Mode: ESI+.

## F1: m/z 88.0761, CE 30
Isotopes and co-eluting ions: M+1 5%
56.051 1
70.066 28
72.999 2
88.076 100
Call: Composition C4H10NO+; not identified further. Retention 25.2 min.
Ranked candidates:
  Diethanolamine, OCCNCCO as [M+H-H2O]+, p=0.28
  1,2-dimethylaziridin-2-ol, CN1CC1(C)O as [M+H]+, p=0.05
  2-(1-Aziridinyl)ethanol, OCCN1CC1 as [M+H]+, p=0.04
  other, p=0.63
Fragment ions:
  70.066 = C4H8N+ (H2O lost)
  88.076 = C4H10NO+ (precursor)

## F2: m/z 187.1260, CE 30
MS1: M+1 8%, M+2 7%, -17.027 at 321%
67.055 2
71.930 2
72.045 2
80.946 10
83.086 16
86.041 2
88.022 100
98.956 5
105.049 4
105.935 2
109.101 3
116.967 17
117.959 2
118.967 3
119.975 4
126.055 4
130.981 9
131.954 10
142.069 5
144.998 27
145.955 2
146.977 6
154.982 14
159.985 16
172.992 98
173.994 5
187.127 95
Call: Likely formula C9H18N2S ([M+H]+, ion C9H19N2S+). Retention 25.3 min.

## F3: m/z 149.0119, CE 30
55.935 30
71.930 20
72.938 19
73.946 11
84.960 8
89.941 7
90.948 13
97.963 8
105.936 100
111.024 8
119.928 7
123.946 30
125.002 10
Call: Likely inorganic or metal-containing ion. Retention 25.1 min.

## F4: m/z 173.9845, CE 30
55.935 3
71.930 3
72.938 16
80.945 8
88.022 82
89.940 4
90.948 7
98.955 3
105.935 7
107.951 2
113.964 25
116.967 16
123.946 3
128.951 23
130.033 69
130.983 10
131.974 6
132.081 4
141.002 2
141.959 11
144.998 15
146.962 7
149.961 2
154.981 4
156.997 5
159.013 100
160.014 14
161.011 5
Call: Likely inorganic or metal-containing ion. This scan alone may not settle the call. Retention 25.3 min.

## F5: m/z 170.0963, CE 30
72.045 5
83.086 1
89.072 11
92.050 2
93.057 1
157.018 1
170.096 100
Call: Composition C12H12N+; not identified further. Retention 25.2 min.

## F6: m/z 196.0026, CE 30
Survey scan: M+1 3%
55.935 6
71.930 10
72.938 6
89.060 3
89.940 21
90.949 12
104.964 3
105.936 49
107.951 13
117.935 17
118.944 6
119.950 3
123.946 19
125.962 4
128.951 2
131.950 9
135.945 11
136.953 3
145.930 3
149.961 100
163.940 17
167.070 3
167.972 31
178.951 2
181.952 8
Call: Likely inorganic or metal-containing ion. Retention 25.3 min.

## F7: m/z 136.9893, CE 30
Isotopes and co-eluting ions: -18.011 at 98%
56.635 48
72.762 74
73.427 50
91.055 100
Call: Likely inorganic or metal-containing ion. This scan alone may not settle the call. Retention 25.1 min.

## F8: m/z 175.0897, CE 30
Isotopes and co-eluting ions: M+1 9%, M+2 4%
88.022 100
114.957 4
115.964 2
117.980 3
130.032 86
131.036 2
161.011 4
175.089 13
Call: Likely formula C7H14N2OS ([M+H]+, ion C7H15N2OS+). Retention 25.2 min.
Ranked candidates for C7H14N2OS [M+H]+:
  N,N-dimethylmorpholine-4-carbothioamide, CN(C)C(=S)N1CCOCC1, p=0.36
  other, p=0.64
Fragment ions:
  88.022 = C3H6NS+ (C4H9NO lost)
  130.032 = C5H8NOS+ (C2H7N lost)
  175.089 = C7H15N2OS+ (precursor)

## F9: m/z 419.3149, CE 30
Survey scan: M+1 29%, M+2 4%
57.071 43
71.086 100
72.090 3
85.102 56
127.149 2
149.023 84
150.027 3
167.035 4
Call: Small ions: 85.102 C6H13+, 71.086 C5H11+. Retention 25.3 min.

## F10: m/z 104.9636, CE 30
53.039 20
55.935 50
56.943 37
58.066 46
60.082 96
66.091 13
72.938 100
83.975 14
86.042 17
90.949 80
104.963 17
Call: Likely iron adduct ion: FeCH5O2+. Retention 25.1 min.

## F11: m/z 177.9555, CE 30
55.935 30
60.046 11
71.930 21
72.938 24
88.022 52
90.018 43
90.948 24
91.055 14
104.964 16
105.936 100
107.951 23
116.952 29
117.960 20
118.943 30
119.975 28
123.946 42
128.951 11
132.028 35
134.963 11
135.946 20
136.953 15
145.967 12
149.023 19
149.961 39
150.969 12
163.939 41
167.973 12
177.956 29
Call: Likely inorganic or metal-containing ion. Retention 25.3 min.

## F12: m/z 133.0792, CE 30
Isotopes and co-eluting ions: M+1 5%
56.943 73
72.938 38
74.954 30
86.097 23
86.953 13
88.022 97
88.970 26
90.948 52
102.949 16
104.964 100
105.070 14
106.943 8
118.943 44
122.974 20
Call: Ion formula probably C5H13N2S+. Much of the strong signal is not assigned to this ion. Retention 25.2 min.

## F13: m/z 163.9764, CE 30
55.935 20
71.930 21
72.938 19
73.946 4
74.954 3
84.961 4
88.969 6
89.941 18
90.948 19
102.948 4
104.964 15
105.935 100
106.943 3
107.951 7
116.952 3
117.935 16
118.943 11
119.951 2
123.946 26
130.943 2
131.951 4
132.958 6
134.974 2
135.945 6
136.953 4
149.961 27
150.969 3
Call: Likely inorganic or metal-containing ion. Retention 25.2 min.

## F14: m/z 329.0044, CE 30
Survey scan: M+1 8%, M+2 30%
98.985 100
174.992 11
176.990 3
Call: Ion formula probably C9H19Cl3O4P+. What was isolated is the M+2 isotope of that ion. Retention 25.2 min.

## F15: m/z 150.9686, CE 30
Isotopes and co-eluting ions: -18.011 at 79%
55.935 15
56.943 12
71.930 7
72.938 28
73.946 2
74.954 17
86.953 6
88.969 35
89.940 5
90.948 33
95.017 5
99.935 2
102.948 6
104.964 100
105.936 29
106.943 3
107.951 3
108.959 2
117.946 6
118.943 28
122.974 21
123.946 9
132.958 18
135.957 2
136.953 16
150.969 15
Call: Likely inorganic or metal-containing ion. Retention 25.1 min.

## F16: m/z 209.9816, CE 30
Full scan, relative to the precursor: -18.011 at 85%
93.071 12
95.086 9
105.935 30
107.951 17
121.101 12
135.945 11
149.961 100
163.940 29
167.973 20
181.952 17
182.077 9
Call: Likely inorganic or metal-containing ion. Retention 25.2 min.

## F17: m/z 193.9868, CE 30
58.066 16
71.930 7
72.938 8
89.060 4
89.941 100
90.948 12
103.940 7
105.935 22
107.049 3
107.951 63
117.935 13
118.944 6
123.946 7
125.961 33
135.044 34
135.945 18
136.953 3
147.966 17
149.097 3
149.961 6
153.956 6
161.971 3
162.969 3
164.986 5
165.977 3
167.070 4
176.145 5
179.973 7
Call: Likely inorganic or metal-containing ion. Retention 25.2 min.

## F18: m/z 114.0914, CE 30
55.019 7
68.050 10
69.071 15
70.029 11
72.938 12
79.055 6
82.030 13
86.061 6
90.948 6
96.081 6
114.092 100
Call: Likely Caprolactam, OC1=NCCCCC1 (C6H11NO, [M+H]+). Retention 25.2 min.
Ranked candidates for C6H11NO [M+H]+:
  Caprolactam, OC1=NCCCCC1, p=0.78
  other, p=0.22
Fragment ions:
  55.019 = C3H3O+ (C3H9N lost)
  68.050 = C4H6N+ (C2H6O lost)
  69.071 = C5H9+ (CH3NO lost)
  70.029 = C3H4NO+ (C3H8 lost)
  79.055 = C6H7+ (H2O + NH3 lost)
  86.061 = C4H8NO+ (C2H4 lost)
  96.081 = C6H10N+ (H2O lost)
  114.092 = C6H12NO+ (precursor)

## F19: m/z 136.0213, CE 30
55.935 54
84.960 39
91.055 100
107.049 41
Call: Ion formula probably C7H6NS+. This scan alone may not settle the call. Retention 25.2 min.

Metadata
Organism or sample type: Homo sapiens
Mass spectrometer: Agilent 6545 QTOF
Preparation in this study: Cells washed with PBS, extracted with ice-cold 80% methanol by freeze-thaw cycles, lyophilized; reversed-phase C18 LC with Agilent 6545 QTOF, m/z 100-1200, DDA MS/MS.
Extract: 80% methanol
Strain: MDA-MB-231
Material: breast cancer cells
Genotype: control (empty vector)
Sample: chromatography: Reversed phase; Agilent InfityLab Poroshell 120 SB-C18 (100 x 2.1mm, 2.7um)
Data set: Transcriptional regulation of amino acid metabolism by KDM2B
